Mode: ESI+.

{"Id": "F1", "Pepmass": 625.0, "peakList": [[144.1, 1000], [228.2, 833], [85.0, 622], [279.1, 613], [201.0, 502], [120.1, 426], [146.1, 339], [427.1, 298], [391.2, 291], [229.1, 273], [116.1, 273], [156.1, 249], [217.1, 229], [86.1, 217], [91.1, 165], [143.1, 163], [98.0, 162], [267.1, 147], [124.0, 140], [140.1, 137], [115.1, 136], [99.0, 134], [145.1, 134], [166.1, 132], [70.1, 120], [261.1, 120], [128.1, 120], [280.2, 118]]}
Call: Likely inorganic or metal-containing ion. A better scan would help confirm this. Confidence 0.78. RT = 2.6 min

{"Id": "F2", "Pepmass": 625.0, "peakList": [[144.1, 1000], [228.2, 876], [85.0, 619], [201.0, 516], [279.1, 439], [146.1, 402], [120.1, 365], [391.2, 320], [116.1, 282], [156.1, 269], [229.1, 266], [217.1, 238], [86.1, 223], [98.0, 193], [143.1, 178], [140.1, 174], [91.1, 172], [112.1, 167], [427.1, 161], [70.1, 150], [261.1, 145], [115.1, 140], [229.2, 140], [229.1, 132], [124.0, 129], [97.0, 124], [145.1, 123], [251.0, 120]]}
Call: Likely inorganic or metal-containing ion. A better scan would help confirm this. Confidence 0.78. RT = 2.6 min

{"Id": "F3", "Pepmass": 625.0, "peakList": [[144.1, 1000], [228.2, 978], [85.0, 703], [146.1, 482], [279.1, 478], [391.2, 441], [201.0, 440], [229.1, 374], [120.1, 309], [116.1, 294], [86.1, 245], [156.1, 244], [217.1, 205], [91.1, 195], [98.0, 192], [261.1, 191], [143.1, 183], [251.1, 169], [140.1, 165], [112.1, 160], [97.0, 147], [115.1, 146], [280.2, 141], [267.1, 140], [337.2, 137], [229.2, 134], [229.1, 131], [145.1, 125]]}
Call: Likely inorganic or metal-containing ion. A better scan would help confirm this. Confidence 0.78. RT = 2.6 min

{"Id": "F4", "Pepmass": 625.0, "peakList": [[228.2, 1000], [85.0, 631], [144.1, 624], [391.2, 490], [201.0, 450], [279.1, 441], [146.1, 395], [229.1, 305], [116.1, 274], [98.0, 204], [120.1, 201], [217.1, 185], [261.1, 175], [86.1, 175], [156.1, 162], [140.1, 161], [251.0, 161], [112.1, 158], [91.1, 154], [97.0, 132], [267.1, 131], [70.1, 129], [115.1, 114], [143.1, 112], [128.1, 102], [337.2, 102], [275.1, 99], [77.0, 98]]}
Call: Likely inorganic or metal-containing ion. A better scan would help confirm this. Confidence 0.78. RT = 2.6 min

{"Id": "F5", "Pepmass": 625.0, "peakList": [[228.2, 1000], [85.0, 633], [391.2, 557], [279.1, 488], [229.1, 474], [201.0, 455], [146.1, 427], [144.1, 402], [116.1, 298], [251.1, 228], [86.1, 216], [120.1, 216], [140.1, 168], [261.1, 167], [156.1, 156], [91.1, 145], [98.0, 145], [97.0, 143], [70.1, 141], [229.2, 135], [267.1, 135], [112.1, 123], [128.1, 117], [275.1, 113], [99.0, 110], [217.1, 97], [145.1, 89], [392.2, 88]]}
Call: Likely inorganic or metal-containing ion. A better scan would help confirm this. Confidence 0.78. RT = 2.6 min

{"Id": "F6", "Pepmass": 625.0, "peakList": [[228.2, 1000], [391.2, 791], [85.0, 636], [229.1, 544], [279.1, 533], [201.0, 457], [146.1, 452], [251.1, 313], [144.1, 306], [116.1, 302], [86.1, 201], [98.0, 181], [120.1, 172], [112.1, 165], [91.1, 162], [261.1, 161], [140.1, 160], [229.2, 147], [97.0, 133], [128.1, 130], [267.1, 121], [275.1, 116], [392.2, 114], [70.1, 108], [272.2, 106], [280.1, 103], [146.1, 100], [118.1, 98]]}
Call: Likely inorganic or metal-containing ion. A better scan would help confirm this. Confidence 0.78. RT = 2.6 min

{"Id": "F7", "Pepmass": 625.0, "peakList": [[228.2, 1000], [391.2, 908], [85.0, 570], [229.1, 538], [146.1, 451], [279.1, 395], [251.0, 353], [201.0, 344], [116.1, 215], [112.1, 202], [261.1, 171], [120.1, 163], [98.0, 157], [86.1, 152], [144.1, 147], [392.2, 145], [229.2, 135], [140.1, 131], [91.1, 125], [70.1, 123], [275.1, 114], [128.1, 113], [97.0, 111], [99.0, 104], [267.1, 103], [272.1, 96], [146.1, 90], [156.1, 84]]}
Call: Likely inorganic or metal-containing ion. A better scan would help confirm this. Confidence 0.78. RT = 2.6 min

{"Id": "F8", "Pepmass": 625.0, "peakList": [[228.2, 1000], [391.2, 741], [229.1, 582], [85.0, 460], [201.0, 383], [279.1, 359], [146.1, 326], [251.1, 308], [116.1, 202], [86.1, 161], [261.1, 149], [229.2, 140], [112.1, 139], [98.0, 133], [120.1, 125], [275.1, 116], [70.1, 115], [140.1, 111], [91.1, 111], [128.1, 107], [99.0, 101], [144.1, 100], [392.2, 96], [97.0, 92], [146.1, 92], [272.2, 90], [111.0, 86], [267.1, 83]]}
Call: Likely inorganic or metal-containing ion. A better scan would help confirm this. Confidence 0.78. RT = 2.7 min

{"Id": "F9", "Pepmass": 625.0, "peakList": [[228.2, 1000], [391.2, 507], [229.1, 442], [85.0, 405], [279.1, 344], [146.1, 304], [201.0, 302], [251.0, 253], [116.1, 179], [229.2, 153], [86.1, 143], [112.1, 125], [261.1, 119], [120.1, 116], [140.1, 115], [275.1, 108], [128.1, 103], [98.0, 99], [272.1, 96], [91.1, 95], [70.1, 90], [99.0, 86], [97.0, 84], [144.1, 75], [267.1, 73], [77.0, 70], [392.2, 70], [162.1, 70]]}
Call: Likely inorganic or metal-containing ion. A better scan would help confirm this. Confidence 0.78. RT = 2.7 min

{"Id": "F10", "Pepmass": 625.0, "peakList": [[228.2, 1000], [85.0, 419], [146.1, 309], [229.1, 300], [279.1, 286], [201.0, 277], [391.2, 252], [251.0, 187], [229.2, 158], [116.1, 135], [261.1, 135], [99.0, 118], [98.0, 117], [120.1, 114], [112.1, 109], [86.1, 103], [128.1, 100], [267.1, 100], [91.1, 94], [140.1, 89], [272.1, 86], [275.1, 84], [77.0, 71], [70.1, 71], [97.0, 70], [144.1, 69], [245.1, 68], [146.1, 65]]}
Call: Likely inorganic or metal-containing ion. A better scan would help confirm this. Confidence 0.78. RT = 2.7 min

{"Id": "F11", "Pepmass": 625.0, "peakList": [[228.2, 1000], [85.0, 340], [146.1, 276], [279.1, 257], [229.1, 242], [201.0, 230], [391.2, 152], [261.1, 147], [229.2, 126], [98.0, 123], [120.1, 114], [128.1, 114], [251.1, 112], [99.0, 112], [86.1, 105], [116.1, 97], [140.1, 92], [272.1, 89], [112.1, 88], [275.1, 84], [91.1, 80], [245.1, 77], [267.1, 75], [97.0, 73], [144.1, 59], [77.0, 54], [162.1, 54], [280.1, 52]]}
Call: Likely inorganic or metal-containing ion. A better scan would help confirm this. Confidence 0.78. RT = 2.7 min

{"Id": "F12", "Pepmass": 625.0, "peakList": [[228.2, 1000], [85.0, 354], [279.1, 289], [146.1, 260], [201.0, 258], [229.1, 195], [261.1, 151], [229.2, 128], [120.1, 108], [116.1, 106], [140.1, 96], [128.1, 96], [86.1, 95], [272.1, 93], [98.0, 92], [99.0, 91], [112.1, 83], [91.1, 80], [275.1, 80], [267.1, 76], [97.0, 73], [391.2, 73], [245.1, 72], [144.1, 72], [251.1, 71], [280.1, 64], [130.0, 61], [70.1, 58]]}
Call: Likely inorganic or metal-containing ion. A better scan would help confirm this. Confidence 0.78. RT = 2.7 min

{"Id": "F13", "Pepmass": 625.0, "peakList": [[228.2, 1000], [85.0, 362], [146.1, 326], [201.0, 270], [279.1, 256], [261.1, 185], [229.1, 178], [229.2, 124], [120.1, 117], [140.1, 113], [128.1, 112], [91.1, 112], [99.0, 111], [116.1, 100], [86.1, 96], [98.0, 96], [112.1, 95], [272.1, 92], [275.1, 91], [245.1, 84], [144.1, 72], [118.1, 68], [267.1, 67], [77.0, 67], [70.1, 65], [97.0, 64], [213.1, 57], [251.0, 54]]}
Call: Likely inorganic or metal-containing ion. A better scan would help confirm this. Confidence 0.78. RT = 2.7 min

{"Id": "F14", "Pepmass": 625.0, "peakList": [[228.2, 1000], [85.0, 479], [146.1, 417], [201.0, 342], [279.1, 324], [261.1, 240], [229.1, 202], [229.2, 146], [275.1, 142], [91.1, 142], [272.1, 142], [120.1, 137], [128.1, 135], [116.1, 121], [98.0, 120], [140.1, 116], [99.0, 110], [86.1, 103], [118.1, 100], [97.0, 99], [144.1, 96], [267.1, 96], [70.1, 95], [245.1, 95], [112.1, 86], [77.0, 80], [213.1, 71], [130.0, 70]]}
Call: Likely inorganic or metal-containing ion. A better scan would help confirm this. Confidence 0.78. RT = 2.7 min

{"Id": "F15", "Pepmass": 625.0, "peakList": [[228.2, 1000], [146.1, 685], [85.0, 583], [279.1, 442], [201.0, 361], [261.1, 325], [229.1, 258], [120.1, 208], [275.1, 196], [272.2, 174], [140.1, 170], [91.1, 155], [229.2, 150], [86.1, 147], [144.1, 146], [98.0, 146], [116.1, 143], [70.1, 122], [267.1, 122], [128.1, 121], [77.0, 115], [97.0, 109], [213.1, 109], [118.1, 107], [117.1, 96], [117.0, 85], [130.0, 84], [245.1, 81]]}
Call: Likely inorganic or metal-containing ion. A better scan would help confirm this. Confidence 0.78. RT = 2.7 min

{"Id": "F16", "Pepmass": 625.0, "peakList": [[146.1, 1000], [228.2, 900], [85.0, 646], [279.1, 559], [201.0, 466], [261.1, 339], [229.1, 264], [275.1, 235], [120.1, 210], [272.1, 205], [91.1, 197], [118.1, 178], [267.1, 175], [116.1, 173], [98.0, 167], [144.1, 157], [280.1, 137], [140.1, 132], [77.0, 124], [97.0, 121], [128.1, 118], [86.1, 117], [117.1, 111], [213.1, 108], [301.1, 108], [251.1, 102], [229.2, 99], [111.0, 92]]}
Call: Likely inorganic or metal-containing ion. A better scan would help confirm this. Confidence 0.78. RT = 2.7 min

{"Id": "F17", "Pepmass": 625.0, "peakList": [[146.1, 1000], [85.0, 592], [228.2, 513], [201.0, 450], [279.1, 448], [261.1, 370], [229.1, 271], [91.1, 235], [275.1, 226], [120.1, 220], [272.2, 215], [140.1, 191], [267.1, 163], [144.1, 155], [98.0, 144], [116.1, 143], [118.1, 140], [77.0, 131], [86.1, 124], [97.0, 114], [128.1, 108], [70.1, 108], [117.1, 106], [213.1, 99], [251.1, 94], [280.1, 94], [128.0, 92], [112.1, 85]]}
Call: Likely inorganic or metal-containing ion. A better scan would help confirm this. Confidence 0.78. RT = 2.7 min

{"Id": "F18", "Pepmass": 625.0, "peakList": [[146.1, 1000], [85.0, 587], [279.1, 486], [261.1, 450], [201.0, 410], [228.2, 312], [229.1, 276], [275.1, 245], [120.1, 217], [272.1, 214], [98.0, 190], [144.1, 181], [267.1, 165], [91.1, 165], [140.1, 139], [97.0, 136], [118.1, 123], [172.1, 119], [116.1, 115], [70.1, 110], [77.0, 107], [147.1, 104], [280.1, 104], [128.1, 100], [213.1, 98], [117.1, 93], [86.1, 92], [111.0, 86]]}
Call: Likely inorganic or metal-containing ion. A better scan would help confirm this. Confidence 0.78. RT = 2.7 min

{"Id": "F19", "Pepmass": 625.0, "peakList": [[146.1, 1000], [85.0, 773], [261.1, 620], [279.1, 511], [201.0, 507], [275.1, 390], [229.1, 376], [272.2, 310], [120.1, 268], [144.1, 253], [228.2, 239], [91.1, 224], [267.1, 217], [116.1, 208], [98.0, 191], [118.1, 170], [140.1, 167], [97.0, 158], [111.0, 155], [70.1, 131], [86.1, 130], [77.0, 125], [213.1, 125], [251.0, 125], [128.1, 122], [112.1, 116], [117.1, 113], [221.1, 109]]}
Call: Likely inorganic or metal-containing ion. A better scan would help confirm this. Confidence 0.78. RT = 2.7 min

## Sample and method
Source given for the study: cover crops
Method: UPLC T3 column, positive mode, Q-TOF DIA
Material: root exudate
Setting: hydroponic
Project: CoverCrop RootExudates LCMS/MS DIA
Keywords: cover crops, root exudates
Accession: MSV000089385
